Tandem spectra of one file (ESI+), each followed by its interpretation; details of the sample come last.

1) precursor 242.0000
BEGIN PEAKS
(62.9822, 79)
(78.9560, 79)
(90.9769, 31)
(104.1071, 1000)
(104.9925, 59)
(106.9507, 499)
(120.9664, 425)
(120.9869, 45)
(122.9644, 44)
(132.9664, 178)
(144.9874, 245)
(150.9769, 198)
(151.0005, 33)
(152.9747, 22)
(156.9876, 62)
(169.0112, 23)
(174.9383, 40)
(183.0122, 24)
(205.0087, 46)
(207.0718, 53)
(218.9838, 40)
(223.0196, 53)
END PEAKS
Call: Reads as inorganic or metal-containing ion. This scan alone may not settle the call. (p = 0.77). Retention time: 0.3 min.

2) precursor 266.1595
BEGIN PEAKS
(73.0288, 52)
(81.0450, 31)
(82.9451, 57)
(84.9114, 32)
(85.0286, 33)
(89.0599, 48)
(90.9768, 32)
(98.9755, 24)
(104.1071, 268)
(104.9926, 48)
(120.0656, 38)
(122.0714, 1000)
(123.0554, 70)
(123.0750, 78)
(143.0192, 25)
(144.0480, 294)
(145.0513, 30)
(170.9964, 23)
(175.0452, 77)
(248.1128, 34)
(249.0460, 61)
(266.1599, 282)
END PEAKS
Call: Best ion formula, uncertain: C11H24NO6+. This scan alone may not settle the call. Retention time: 0.3 min.

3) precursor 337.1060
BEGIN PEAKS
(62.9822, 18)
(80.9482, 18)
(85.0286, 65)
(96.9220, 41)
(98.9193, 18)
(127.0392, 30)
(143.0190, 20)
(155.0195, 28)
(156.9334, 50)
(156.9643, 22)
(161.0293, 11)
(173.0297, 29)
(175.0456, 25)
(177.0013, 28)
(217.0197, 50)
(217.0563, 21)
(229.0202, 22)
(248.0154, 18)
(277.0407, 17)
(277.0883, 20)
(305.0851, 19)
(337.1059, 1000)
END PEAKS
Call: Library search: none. No formula scored well. By mass alone: 85.0286 C4H5O2+. Retention time: 0.3 min.

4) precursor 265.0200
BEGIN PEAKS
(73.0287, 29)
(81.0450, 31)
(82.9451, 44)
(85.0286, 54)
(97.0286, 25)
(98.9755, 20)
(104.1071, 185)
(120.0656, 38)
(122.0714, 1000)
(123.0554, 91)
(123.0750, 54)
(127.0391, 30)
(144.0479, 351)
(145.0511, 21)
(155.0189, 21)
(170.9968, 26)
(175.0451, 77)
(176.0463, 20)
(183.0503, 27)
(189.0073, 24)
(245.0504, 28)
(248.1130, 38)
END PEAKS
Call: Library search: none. No formula scored well. Retention time: 0.3 min.

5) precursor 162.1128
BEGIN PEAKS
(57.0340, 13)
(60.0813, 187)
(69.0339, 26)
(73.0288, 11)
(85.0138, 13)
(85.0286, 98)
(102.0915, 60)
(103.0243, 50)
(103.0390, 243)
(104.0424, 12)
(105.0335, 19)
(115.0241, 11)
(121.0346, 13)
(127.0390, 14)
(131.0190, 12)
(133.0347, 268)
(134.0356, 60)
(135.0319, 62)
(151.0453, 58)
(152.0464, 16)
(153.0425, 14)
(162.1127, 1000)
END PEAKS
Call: The ion is C7H16NO3+. Likely class: Organonitrogen compounds. (p = 1.00). Retention time: 0.3 min.
Peak formulas, by exact mass: 57.0340 C3H5O+ | 60.0813 C3H10N+ | 69.0339 C4H5O+ loss of C3H11NO2 | 73.0288 C3H5O2+ loss of C4H11NO | 85.0286 C4H5O2+ loss of C3H11NO | 102.0915 C5H12NO+ loss of C2H4O2 | 103.0390 C4H7O3+ loss of C3H9N | 162.1127 precursor

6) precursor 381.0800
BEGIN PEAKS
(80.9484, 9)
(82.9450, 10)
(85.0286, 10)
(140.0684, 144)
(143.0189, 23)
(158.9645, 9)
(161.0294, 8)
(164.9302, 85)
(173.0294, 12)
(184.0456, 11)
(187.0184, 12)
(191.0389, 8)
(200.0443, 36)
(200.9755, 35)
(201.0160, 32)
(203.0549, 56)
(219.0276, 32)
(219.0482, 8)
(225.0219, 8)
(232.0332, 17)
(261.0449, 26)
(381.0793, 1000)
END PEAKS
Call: Best ion formula, uncertain: C12H22KO11+. This scan alone may not settle the call. Retention time: 0.3 min.

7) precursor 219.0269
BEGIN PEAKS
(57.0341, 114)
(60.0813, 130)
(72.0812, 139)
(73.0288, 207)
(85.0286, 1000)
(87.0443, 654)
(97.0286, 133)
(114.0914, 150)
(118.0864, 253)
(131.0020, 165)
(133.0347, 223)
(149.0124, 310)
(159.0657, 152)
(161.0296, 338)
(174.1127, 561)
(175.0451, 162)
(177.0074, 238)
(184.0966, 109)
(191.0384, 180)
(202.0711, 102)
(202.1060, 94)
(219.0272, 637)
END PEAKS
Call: Best ion formula, uncertain: C6H12KO6+. This scan alone may not settle the call. Retention time: 0.3 min.

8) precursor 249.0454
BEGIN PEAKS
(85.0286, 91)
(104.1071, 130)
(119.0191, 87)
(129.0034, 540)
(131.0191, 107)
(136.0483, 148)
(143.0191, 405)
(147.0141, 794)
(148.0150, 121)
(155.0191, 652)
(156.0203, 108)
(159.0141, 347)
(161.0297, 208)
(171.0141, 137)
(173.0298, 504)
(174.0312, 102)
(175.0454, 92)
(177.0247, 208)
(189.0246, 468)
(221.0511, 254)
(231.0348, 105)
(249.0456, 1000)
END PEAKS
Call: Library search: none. Ranked ion formulas (unconfirmed): C6H9N4O7+ (86% of fragment height). Mass differences fit H2O to 231.0348, CO to 221.0511, C2H4O2 to 189.0246, C2H2O3 to 175.0454. Retention time: 0.3 min.

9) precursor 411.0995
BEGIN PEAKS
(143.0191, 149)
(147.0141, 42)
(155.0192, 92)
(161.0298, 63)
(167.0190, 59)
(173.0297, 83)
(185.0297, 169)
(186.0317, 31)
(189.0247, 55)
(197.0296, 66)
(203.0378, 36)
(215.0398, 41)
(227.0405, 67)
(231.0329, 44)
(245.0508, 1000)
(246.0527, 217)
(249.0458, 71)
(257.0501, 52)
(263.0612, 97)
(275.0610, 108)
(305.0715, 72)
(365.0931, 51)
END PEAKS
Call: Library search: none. Ranked ion formulas (unconfirmed): C12H19N4O12+ (100% of fragment height). Retention time: 0.3 min.

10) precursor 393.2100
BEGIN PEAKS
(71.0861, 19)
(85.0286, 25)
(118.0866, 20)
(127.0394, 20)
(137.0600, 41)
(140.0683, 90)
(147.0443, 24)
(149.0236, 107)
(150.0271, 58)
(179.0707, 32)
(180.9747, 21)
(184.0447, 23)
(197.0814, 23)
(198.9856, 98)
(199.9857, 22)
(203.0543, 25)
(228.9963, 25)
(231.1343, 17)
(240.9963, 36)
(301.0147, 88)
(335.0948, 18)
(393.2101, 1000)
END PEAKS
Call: Best ion formula, uncertain: C16H34NaO9+. This ion alone may not settle the call. Retention time: 0.3 min.

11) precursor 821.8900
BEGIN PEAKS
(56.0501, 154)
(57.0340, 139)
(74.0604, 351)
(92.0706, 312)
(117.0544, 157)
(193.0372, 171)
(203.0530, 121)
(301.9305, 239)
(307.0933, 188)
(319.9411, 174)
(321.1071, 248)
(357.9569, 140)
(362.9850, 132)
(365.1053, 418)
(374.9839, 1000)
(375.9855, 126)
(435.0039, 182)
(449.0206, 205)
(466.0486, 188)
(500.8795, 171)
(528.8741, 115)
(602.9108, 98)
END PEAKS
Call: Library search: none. No formula scored well. By mass alone: 117.0544 C5H9O3+, 92.0706 C3H10NO2+, 74.0604 C3H8NO+, 57.0340 C3H5O+, 56.0501 C3H6N+. Retention time: 0.3 min.

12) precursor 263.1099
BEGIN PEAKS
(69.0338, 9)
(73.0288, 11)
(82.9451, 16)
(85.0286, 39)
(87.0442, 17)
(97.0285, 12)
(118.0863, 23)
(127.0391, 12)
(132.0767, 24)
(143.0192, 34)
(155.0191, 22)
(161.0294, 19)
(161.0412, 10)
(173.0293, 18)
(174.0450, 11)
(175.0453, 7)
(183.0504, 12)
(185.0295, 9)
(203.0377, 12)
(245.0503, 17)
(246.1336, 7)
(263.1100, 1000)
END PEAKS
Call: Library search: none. No formula scored well. By mass alone: 118.0863 C5H12NO2+, 87.0442 C4H7O2+, 85.0286 C4H5O2+, 73.0288 C3H5O2+. Retention time: 0.3 min.

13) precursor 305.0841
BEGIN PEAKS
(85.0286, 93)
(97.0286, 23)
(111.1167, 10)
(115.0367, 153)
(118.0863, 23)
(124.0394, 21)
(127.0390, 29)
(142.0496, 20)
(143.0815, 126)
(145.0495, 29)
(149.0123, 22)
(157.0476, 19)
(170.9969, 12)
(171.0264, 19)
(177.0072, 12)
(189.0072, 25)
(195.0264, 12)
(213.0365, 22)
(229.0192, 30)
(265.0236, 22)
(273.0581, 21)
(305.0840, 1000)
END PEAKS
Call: Ion C10H18NaO9+, likely [M+Na]+ of C10H18O9; structure open. This scan alone may not settle the call. (p = 0.72). Retention time: 0.3 min.
Peak formulas, by exact mass: 85.0286 C4H5O2+ | 97.0286 C5H5O2+ | 115.0367 C3H8NaO3+ | 127.0390 C6H7O3+ | 145.0495 C6H9O4+ | 157.0476 C5H10NaO4+ | 171.0264 C5H8NaO5+ | 213.0365 C7H10NaO6+ loss of C3H8O3 | 273.0581 C9H14NaO8+ loss of CH4O | 305.0840 precursor

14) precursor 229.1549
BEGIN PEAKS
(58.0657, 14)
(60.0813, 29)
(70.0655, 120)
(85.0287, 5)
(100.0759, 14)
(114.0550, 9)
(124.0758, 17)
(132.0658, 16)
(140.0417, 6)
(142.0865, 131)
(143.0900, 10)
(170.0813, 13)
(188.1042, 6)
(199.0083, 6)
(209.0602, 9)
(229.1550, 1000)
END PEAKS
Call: Likely Tmap, CC(C(=O)N1CCCC1C(=O)[O-])[N+](C)(C)C (C11H21N2O3, [M]+). Likely class: Carboxylic acids and derivatives. (p = 0.70). Retention time: 0.3 min.
Peak formulas, by exact mass: 58.0657 C3H8N+ | 60.0813 C3H10N+ protonated trimethylamine | 70.0655 C4H8N+ pyrrolinium (proline/pyrrolidine immonium) | 100.0759 C5H10NO+ | 114.0550 C5H8NO2+ | 124.0758 C7H10NO+ | 132.0658 C5H10NO3+ loss of C6H11N | 142.0865 C7H12NO2+ loss of C4H9NO | 170.0813 C8H12NO3+ loss of C3H9N | 229.1550 precursor
Structure candidates for C11H20N2O3 [M]+, most likely first: Tmap, CC(C(=O)N1CCCC1C(=O)[O-])[N+](C)(C)C: 70% | not listed: 30%

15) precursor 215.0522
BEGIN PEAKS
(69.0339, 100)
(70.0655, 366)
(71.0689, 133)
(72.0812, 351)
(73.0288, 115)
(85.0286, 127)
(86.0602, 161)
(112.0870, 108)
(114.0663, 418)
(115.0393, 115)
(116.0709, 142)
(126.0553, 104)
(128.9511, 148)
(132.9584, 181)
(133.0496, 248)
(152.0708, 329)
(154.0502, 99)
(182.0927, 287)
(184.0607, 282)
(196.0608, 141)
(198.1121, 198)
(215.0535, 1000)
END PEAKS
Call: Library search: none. No formula scored well. By mass alone: 115.0393 C5H7O3+, 85.0286 C4H5O2+, 73.0288 C3H5O2+, 69.0339 C4H5O+. Retention time: 0.3 min.

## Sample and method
Organism: Homo sapiens
Mass spectrometer: Q Exactive
Run details: extract: ethanol-water (9:1); material: feces; time: day 6; method: C18 reverse phase, positive ESI, Q Exactive
MassIVE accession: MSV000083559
